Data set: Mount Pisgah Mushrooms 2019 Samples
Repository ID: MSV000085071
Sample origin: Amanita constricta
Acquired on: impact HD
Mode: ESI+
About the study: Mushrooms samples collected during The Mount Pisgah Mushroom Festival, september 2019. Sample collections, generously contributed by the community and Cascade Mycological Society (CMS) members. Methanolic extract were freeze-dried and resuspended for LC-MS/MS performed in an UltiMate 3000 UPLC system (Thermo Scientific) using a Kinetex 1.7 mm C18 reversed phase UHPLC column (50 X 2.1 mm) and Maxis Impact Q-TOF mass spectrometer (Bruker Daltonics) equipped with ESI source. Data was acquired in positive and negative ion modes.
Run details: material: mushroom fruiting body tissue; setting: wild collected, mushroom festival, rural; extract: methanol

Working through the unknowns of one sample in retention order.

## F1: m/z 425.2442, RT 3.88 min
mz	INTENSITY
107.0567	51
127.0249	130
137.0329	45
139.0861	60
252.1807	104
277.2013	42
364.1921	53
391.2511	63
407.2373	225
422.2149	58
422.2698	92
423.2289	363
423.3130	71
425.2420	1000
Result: No annotation.

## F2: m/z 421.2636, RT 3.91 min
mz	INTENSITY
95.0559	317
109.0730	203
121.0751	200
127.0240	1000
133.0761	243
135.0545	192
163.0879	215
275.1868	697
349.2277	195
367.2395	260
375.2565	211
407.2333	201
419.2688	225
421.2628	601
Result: Mass differences fit CH2O2 to 375.2565. Small ions: 133.0761 C8H9N2+.

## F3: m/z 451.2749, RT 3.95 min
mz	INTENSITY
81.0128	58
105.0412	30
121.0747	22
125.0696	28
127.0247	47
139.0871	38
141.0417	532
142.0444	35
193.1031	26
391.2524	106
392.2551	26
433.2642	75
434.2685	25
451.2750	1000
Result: Mass differences fit H2O to 433.2642, C2H4O2 to 391.2524. Small ions: 139.0871 C7H11N2O+.

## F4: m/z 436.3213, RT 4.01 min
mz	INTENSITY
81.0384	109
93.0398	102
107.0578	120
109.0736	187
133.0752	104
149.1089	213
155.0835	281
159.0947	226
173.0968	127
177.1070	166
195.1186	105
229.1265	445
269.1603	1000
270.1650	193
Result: Small ions: 133.0752 C8H9N2+.

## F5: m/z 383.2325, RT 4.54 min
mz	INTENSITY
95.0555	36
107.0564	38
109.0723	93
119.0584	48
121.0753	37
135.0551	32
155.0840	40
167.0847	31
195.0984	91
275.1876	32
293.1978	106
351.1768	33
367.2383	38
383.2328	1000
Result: Best ion formula, uncertain: C21H32N2NaO3+. This ion alone may not settle the call.

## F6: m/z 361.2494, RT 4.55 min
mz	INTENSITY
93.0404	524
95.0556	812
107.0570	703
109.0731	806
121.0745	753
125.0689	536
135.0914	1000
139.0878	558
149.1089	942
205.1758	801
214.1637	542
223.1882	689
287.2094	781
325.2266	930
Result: C21H33N2O3+; most likely C21H32N2O3 as [M+H]+. No structure assigned. Much of the strong signal is not assigned to this ion.

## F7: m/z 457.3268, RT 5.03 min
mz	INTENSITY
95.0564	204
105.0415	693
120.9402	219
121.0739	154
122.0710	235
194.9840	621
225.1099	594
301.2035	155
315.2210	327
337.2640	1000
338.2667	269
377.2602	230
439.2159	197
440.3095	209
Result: Small ions: 122.0710 C6H8N3+.

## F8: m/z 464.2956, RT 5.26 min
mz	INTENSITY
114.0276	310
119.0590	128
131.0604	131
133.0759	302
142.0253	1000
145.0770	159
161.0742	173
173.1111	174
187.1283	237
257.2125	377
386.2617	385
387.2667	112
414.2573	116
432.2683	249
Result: Mass differences fit CH4O to 432.2683. Small ions: 133.0759 C8H9N2+, 131.0604 C8H7N2+.

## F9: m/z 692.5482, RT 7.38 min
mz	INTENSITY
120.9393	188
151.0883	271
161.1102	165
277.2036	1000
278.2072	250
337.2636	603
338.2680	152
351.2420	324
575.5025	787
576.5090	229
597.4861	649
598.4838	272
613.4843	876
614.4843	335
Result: Unknown.

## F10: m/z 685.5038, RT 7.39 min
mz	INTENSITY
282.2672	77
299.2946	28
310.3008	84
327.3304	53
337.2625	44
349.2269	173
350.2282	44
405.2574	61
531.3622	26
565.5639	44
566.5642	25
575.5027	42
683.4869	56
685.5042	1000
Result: Not annotated.

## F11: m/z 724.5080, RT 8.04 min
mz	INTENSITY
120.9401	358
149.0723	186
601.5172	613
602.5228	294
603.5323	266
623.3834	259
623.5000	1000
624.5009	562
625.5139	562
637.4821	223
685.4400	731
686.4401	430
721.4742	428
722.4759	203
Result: Not annotated.
